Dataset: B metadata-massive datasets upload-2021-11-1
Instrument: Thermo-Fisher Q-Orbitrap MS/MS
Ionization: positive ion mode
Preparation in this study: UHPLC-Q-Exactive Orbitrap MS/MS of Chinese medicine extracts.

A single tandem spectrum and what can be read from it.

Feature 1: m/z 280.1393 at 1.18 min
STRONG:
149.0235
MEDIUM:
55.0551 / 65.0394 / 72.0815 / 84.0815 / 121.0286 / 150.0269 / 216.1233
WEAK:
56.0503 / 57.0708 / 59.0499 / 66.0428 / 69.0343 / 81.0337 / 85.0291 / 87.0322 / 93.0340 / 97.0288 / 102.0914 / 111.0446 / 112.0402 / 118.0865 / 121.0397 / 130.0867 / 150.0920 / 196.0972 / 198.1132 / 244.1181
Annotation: Best ion formula, uncertain: C11H22NO7+.
Chance of each structure for C11H21NO7 [M+H]+: CC(C)C(NCC(=O)C(O)C(O)C(O)CO)C(=O)O (15%); N-(1-Deoxy-1-fructosyl)valine, CC(C)C(NCC1(O)OC(CO)C(O)C1O)C(=O)O (5%); Fructosyl valine, CC(C)C(NC1(CO)OC(CO)C(O)C1O)C(=O)O (5%); N-(1-deoxy-fructopyranos-1-yl)-valine betaine, CC(C)C(NCC1(O)OCC(O)C(O)C1O)C(=O)O (5%); something else (70%)
Peak assignments: 244.1181: C11H18NO5+ (2 H2O lost); 216.1233: C10H18NO4+ (CH2O2 + H2O lost); 198.1132: C10H16NO3+ (CH6O4 lost); 196.0972: C10H14NO3+ (CH8O4 lost); 150.0920: C9H12NO+; 149.0235: C8H5O3+; 130.0867: C6H12NO2+; 121.0286: C7H5O2+; 118.0865: C5H12NO2+; 112.0402: C5H6NO2+; 111.0446: C6H7O2+; 102.0914: C5H12NO+; 97.0288: C5H5O2+; 93.0340: C6H5O+; 85.0291: C4H5O2+; 84.0815: C5H10N+; 81.0337: C5H5O+; 72.0815: C4H10N+; 69.0343: C4H5O+; 65.0394: C5H5+; 59.0499: C3H7O+; 57.0708: C4H9+; 56.0503: C3H6N+; 55.0551: C4H7+
